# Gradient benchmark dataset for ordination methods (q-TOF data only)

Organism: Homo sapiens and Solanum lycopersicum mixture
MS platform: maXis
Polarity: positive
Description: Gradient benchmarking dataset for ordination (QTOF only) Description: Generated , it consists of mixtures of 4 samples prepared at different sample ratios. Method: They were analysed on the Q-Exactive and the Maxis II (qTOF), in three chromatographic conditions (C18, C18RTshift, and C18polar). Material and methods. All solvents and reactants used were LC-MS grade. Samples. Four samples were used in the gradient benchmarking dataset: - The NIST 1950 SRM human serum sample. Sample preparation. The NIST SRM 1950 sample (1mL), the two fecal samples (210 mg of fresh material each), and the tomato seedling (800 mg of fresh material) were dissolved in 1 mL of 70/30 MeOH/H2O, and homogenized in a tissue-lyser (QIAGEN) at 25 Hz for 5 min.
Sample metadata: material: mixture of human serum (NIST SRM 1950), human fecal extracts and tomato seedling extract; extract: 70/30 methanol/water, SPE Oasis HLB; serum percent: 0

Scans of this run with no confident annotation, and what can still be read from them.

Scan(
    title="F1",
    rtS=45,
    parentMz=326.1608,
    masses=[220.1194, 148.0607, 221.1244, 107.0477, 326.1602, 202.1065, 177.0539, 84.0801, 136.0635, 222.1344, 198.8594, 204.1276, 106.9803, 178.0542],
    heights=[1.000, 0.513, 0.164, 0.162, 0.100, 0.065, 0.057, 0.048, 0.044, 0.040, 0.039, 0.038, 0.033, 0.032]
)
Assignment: No annotation.

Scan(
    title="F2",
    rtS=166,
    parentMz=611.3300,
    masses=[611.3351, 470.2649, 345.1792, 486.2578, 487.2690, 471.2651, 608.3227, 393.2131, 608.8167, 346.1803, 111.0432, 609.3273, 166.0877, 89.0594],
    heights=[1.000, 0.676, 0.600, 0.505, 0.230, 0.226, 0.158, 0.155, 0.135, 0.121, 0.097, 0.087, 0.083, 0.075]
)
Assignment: Fragments with one fitting formula: 89.0594 C4H9O2+.

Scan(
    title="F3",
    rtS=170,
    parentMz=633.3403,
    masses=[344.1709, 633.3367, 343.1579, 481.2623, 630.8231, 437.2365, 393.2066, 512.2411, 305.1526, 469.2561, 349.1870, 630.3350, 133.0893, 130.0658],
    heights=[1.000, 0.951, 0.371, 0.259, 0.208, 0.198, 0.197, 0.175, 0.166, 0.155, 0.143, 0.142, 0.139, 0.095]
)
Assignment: Fragments with one fitting formula: 130.0658 C9H8N+.

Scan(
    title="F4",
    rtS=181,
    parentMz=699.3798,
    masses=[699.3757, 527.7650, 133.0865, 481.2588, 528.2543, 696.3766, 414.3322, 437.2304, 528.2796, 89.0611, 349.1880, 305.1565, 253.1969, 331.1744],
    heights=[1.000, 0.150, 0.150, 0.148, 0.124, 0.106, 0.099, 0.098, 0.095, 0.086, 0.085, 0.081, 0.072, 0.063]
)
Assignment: Fragments with one fitting formula: 133.0865 C6H13O3+.

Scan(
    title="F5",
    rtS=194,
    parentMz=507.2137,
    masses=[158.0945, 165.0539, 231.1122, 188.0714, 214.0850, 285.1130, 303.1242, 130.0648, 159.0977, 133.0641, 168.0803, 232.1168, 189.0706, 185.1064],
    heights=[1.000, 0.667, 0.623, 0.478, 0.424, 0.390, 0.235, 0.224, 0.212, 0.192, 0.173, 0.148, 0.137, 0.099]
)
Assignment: Fragments with one fitting formula: 130.0648 C9H8N+.

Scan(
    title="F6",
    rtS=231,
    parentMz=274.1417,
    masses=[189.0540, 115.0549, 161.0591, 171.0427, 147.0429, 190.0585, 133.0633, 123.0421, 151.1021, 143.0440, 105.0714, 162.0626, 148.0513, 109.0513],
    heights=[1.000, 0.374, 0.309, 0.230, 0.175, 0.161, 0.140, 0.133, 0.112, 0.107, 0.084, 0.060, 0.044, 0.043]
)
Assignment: Candidate ion formulas, none certain: C16H20NO3+ 0.38.

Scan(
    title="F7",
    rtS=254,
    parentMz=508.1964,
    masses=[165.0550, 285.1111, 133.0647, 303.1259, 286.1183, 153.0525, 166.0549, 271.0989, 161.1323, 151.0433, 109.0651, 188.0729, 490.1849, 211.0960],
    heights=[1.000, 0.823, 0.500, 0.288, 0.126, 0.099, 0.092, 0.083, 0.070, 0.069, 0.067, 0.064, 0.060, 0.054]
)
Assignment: Fragments with one fitting formula: 161.1323 C12H17+, 109.0651 C7H9O+.

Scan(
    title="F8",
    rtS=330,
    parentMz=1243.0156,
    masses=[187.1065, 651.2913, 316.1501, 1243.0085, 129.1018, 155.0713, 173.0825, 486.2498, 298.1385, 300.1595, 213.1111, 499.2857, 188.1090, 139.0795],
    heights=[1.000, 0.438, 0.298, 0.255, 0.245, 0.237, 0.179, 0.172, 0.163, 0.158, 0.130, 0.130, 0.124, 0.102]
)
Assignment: No annotation.

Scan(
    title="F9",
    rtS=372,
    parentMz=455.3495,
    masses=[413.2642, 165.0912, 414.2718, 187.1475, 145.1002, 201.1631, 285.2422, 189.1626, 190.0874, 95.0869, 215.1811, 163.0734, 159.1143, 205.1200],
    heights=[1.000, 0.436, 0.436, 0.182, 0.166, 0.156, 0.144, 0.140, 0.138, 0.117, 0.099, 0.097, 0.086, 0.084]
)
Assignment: Tentative composition C30H47O3+. Some main peaks are unassigned, so the spectrum may be mixed.

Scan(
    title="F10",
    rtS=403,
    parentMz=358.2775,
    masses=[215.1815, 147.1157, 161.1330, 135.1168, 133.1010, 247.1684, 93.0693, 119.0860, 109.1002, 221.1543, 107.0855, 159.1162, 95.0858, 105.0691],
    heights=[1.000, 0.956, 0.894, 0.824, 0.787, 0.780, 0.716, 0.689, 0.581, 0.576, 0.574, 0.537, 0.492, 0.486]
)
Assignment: Fragments with one fitting formula: 135.1168 C10H15+, 133.1010 C10H13+, 119.0860 C9H11+, 109.1002 C8H13+, 107.0855 C8H11+, 105.0691 C8H9+, 95.0858 C7H11+, 93.0693 C7H9+.

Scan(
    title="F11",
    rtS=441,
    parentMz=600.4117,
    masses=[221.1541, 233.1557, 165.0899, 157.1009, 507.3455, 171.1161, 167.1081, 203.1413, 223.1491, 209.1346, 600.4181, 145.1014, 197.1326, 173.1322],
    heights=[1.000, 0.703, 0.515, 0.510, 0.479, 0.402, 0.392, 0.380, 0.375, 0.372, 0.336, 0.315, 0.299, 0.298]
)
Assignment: Ion formula C40H55O4+; adduct and structure open. Likely class: Prenol lipids. What was isolated is the M+1 isotope of that ion.

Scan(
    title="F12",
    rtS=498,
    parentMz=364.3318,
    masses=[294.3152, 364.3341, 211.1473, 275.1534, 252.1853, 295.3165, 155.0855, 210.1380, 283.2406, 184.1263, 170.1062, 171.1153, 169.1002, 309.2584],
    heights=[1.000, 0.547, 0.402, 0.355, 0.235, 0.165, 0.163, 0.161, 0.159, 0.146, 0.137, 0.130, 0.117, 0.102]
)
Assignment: Fragments with one fitting formula: 155.0855 C12H11+.

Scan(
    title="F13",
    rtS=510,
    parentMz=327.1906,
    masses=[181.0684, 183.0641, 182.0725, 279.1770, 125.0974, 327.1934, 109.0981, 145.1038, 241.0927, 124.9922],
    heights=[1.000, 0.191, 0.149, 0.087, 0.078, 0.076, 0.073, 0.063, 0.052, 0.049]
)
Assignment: Tentative composition C19H28NaO3+. Another ion of the same compound would help confirm this. Some main peaks are unassigned, so the spectrum may be mixed.

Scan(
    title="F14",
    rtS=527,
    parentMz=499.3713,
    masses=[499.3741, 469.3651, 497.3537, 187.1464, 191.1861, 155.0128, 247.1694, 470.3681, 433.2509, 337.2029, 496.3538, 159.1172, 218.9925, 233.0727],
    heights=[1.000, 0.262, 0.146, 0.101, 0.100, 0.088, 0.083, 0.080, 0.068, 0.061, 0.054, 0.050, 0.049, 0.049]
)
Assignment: Fragments with one fitting formula: 159.1172 C12H15+.

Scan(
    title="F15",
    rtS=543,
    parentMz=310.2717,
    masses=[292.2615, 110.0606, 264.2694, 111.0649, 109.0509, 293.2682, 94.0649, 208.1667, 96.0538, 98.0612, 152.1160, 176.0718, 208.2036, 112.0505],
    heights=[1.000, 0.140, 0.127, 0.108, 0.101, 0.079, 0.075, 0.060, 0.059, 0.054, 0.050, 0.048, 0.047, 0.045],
    label=["C19H34NO+ (loss of H2O)", "C6H8NO+", "C18H34N+ (loss of CH2O2)", "", "", "", "C6H8N+", "", "", "", "", "", "", ""]
)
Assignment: Ion formula C19H36NO2+; adduct and structure open. A better scan would help confirm this.

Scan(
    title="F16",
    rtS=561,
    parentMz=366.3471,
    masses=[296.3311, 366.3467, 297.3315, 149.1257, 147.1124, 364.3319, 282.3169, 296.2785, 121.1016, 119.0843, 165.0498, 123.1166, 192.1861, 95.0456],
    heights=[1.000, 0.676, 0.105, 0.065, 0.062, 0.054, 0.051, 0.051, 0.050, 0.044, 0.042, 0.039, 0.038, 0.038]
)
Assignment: Fragments with one fitting formula: 147.1124 C6H15N2O2+. Candidate ion formulas, none certain: C22H44N3O+ 0.30.

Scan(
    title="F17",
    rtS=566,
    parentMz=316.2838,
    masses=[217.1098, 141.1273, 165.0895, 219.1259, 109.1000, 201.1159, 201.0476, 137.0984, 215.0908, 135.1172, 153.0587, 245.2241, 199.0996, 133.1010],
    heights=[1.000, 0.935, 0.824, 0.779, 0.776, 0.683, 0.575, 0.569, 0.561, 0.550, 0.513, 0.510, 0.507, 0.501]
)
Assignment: Tentative composition C18H38NO3+. Some main peaks are unassigned, so the spectrum may be mixed.

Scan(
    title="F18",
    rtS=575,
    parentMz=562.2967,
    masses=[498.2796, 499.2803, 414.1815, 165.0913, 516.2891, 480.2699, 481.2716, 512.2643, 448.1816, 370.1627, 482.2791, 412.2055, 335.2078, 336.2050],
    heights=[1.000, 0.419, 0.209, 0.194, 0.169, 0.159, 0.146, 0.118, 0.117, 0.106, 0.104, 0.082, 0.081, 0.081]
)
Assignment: Precursor loses CH2O2 + H2O to 498.2796.

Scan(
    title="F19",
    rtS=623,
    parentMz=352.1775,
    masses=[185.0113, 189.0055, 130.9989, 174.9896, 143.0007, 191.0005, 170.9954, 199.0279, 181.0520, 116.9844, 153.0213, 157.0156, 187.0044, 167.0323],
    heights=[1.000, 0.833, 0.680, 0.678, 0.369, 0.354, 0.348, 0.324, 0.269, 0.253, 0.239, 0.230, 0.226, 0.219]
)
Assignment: Tentative composition C18H27ClN3O2+.

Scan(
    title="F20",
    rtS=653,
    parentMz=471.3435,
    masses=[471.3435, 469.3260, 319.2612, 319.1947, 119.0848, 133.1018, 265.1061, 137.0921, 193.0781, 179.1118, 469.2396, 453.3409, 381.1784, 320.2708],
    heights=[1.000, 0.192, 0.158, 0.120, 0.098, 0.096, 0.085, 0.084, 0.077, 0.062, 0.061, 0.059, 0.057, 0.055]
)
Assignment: Tentative composition C28H48NaO4+. A better scan would help confirm this.

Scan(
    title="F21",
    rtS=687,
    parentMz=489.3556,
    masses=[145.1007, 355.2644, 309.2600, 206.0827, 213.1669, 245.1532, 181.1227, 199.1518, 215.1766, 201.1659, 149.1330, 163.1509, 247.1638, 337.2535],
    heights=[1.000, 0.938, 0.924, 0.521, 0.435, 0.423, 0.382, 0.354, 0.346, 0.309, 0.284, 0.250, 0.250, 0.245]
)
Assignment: Ion C30H49O5+, likely [M+H]+ of C30H48O5; structure open. Some main peaks are unassigned, so the spectrum may be mixed.

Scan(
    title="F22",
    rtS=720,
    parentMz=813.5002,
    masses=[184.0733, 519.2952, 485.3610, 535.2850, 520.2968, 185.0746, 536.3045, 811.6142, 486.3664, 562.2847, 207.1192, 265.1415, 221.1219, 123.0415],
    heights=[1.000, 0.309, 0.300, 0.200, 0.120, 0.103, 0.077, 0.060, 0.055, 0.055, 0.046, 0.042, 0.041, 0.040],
    label=["C5H15NO4P+", "", "", "", "", "", "", "", "", "", "", "", "", ""]
)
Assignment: Tentative composition C42H74N2O11P+.

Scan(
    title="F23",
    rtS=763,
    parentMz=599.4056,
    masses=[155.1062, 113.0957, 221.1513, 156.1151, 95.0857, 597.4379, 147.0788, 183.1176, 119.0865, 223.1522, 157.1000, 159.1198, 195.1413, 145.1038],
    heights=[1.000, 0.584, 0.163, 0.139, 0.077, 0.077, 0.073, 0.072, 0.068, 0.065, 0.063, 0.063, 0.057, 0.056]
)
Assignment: Fragments with one fitting formula: 95.0857 C7H11+.

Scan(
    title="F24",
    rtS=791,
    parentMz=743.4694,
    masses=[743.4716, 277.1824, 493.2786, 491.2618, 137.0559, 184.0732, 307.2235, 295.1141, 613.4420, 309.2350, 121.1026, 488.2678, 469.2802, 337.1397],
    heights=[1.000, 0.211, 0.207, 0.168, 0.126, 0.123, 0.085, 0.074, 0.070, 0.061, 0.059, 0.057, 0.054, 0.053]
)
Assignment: No annotation.

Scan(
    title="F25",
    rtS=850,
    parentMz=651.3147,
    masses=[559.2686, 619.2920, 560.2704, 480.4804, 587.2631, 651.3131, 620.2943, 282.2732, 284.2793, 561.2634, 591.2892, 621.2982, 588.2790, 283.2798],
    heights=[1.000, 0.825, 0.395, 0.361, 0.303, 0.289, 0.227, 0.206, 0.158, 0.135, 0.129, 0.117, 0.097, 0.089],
    label=["C35H35N4O3+ (loss of C3H8O3)", "C37H39N4O5+ (loss of CH4O)", "", "", "C36H35N4O4+ (loss of C2H8O2)", "precursor", "", "", "", "", "", "", "", ""]
)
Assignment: Ion C38H43N4O6+, likely [M+H]+ of C38H42N4O6; structure open. Likely class: Tetrapyrroles and derivatives. A better scan would help confirm this.

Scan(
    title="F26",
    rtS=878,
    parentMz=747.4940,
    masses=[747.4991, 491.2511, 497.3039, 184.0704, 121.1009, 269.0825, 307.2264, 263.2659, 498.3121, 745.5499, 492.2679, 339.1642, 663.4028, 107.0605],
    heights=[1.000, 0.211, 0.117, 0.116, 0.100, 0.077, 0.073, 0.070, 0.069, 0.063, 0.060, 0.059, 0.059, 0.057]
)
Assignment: Fragments with one fitting formula: 121.1009 C9H13+, 107.0605 C6H7N2+.

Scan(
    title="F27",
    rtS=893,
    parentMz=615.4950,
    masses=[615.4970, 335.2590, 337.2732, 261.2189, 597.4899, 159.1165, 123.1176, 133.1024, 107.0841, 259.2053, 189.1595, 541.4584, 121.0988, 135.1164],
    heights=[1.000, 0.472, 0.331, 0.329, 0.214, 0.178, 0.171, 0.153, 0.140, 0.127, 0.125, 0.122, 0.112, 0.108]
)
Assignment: Tentative composition C39H67O5+.

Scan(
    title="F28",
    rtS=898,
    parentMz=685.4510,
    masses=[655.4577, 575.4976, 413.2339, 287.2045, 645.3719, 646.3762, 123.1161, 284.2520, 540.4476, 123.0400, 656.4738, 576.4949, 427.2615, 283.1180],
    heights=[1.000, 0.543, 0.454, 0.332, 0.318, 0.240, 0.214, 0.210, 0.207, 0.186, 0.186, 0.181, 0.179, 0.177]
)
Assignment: Fragments with one fitting formula: 123.1161 C9H15+.
